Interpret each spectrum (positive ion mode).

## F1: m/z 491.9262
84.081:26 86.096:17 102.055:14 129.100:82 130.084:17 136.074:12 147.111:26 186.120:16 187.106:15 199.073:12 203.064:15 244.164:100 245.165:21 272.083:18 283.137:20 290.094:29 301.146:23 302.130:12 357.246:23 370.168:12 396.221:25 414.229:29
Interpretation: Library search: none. No formula scored well. By mass alone: 102.055 C4H8NO2+, 86.096 C5H12N+, 84.081 C5H10N+. Often a marker: 86.096 (leucine or isoleucine immonium), 84.081 (lysine or pipecolate immonium); isomers are possible. RT 3.0 min.

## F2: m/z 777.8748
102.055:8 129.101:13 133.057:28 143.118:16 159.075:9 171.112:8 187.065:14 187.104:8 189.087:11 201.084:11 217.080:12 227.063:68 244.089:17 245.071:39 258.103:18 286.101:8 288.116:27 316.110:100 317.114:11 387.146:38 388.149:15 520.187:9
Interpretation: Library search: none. No formula scored well. By mass alone: 102.055 C4H8NO2+. RT 3.0 min.

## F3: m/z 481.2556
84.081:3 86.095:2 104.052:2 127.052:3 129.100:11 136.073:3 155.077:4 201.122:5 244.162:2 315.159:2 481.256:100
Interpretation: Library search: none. No formula scored well. By mass alone: 86.095 C5H12N+, 84.081 C5H10N+. Often a marker: 86.095 (leucine or isoleucine immonium), 84.081 (lysine or pipecolate immonium); isomers are possible. RT 3.0 min.

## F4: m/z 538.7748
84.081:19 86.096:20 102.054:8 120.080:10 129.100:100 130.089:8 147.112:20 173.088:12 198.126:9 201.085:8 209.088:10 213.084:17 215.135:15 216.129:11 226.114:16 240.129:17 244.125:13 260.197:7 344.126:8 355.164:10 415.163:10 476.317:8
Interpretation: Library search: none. No formula scored well. By mass alone: 102.054 C4H8NO2+, 86.096 C5H12N+, 84.081 C5H10N+. Often a marker: 86.096 (leucine or isoleucine immonium), 84.081 (lysine or pipecolate immonium); isomers are possible. RT 3.1 min.

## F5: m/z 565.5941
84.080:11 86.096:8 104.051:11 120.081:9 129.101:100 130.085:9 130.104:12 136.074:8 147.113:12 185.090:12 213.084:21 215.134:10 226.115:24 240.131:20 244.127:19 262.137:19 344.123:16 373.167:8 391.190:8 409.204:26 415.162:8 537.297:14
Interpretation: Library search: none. No formula scored well. By mass alone: 86.096 C5H12N+, 84.080 C5H10N+. RT 3.1 min.

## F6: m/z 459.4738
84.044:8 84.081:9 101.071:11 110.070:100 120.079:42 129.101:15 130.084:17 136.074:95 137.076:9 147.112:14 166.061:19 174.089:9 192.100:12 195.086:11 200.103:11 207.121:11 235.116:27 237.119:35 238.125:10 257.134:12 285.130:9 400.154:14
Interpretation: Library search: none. No formula scored well. By mass alone: 101.071 C4H9N2O+, 84.081 C5H10N+. RT 3.3 min.

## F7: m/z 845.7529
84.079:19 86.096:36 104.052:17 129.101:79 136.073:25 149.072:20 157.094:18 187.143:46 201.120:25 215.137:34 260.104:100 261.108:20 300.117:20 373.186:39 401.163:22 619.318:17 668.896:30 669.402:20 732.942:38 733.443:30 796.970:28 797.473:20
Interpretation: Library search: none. No formula scored well. By mass alone: 86.096 C5H12N+, 84.079 C5H10N+. Often a marker: 86.096 (leucine or isoleucine immonium), 84.079 (lysine or pipecolate immonium); isomers are possible. RT 3.9 min.

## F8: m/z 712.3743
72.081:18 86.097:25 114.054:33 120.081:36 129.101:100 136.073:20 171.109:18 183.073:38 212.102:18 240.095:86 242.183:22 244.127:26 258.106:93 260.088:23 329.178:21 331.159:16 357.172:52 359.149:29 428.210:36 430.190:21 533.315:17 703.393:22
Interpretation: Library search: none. No formula scored well. By mass alone: 86.097 C5H12N+, 72.081 C4H10N+. Often a marker: 86.097 (leucine or isoleucine immonium); isomers are possible. RT 4.0 min.

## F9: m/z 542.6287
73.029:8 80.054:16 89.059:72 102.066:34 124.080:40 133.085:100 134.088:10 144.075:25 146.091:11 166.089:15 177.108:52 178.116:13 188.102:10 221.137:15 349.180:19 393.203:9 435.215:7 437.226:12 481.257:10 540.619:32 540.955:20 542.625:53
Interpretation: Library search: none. No formula scored well. By mass alone: 144.075 C5H10N3O2+, 89.059 C4H9O2+, 73.029 C3H5O2+. Often a marker: 89.059 (polyethylene glycol unit); isomers are possible. RT 4.2 min.

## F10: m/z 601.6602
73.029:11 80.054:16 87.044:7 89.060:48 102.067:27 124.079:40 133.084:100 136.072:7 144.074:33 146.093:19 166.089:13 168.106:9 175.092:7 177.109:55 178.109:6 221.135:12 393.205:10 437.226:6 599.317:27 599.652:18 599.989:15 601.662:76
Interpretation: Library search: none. No formula scored well. By mass alone: 89.060 C4H9O2+, 87.044 C4H7O2+, 73.029 C3H5O2+. Often a marker: 89.060 (polyethylene glycol unit); isomers are possible. RT 4.3 min.

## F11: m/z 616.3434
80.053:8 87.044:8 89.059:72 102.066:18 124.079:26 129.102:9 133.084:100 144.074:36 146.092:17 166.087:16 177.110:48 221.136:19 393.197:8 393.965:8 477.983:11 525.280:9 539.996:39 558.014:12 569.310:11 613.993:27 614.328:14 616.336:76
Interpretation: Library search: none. No formula scored well. By mass alone: 89.059 C4H9O2+, 87.044 C4H7O2+. Often a marker: 89.059 (polyethylene glycol unit); isomers are possible. RT 4.4 min.

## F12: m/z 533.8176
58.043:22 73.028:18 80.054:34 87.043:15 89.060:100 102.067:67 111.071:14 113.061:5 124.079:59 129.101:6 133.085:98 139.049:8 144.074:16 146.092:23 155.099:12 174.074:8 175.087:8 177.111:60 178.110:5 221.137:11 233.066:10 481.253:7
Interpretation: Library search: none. No formula scored well. By mass alone: 89.060 C4H9O2+, 87.043 C4H7O2+, 73.028 C3H5O2+. Often a marker: 89.060 (polyethylene glycol unit); isomers are possible. RT 4.5 min.

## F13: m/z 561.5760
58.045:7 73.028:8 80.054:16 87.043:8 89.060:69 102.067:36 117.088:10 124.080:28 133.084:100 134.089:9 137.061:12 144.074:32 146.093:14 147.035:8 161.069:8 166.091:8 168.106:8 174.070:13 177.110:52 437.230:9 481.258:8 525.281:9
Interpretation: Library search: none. No formula scored well. By mass alone: 89.060 C4H9O2+, 87.043 C4H7O2+, 73.028 C3H5O2+. Often a marker: 89.060 (polyethylene glycol unit); isomers are possible. RT 4.5 min.

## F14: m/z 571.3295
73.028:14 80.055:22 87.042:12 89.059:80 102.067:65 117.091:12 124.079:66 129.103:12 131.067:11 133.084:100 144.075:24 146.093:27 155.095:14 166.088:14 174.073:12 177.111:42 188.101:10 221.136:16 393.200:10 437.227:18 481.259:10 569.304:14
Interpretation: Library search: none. No formula scored well. By mass alone: 89.059 C4H9O2+, 87.042 C4H7O2+, 73.028 C3H5O2+. Often a marker: 89.059 (polyethylene glycol unit); isomers are possible. RT 4.5 min.

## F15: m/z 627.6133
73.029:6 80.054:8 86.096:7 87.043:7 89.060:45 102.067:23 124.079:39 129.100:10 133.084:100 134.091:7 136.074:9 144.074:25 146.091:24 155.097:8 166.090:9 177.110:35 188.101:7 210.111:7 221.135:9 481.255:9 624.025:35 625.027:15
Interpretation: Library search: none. No formula scored well. By mass alone: 89.060 C4H9O2+, 87.043 C4H7O2+, 86.096 C5H12N+, 73.029 C3H5O2+. Often a marker: 89.060 (polyethylene glycol unit); isomers are possible. RT 4.6 min.

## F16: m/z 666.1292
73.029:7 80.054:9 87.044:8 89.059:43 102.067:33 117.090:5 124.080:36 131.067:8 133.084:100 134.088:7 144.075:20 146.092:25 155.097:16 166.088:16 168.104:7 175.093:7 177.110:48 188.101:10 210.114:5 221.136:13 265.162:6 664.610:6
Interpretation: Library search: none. No formula scored well. By mass alone: 89.059 C4H9O2+, 87.044 C4H7O2+, 73.029 C3H5O2+. Often a marker: 89.059 (polyethylene glycol unit); isomers are possible. RT 4.6 min.

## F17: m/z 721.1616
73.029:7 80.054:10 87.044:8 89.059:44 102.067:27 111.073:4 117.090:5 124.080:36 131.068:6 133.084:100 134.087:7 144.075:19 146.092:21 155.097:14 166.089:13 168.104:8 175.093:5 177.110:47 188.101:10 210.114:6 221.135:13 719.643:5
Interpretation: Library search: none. No formula scored well. By mass alone: 89.059 C4H9O2+, 87.044 C4H7O2+, 73.029 C3H5O2+. Often a marker: 89.059 (polyethylene glycol unit); isomers are possible. RT 4.7 min.

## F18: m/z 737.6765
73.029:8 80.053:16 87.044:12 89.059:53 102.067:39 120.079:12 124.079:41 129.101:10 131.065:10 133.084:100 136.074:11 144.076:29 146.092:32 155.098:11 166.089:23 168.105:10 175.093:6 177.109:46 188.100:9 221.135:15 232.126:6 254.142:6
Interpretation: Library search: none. No formula scored well. By mass alone: 89.059 C4H9O2+, 87.044 C4H7O2+, 73.029 C3H5O2+. Often a marker: 89.059 (polyethylene glycol unit); isomers are possible. RT 4.7 min.

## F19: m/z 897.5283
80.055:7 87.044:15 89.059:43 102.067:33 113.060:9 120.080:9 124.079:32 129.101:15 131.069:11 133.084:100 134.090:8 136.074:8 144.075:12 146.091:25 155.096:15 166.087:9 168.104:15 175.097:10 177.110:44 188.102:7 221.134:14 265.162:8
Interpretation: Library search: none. No formula scored well. By mass alone: 89.059 C4H9O2+, 87.044 C4H7O2+. Often a marker: 89.059 (polyethylene glycol unit); isomers are possible. RT 4.9 min.

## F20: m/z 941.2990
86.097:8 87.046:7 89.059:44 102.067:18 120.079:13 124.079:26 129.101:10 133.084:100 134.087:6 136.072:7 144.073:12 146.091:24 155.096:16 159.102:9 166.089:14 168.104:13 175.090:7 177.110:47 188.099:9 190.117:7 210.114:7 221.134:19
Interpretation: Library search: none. No formula scored well. By mass alone: 89.059 C4H9O2+, 86.097 C5H12N+. Often a marker: 89.059 (polyethylene glycol unit); isomers are possible. RT 4.9 min.

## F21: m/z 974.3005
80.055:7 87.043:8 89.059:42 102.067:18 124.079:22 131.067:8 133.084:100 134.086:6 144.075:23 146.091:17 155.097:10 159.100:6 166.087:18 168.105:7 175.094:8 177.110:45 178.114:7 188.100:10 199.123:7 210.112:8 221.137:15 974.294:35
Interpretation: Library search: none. No formula scored well. By mass alone: 89.059 C4H9O2+, 87.043 C4H7O2+. Often a marker: 89.059 (polyethylene glycol unit); isomers are possible. RT 4.9 min.

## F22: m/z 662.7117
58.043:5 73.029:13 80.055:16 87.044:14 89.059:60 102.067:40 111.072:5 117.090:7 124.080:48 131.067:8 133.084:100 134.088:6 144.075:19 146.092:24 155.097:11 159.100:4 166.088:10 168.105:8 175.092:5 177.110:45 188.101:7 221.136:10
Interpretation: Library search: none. No formula scored well. By mass alone: 89.059 C4H9O2+, 87.044 C4H7O2+, 73.029 C3H5O2+. Often a marker: 89.059 (polyethylene glycol unit); isomers are possible. RT 4.9 min.

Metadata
Source: Homo sapiens
Acquired on: impact
Clinical group: inflammatory bowel disease
Material: intestinal biopsy
MassIVE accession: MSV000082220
